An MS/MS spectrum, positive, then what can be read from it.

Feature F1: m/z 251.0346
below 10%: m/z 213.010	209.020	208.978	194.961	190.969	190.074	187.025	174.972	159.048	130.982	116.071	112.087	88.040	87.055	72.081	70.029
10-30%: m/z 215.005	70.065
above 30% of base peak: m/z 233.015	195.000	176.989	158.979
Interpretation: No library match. No confident formula. By mass alone: 88.040 C3H6NO2+, 70.065 C4H8N+. Possible markers: 70.065 (proline immonium). The spectrum may be mixed. RT = 1.4 min Energy setting: 32.

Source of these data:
Organism or sample type: Homo sapiens
Acquired on: Thermo Q Exactive HF-X Orbitrap
Run details: birth outcome: Not-live birth; material: seminal plasma; clinical group: normal semen quality; seminal quality: NSQ; chromatography: Reversed phase; Acquity UPLC HSS T3 C18 (100 x 2.1mm, 1.8um)
Study: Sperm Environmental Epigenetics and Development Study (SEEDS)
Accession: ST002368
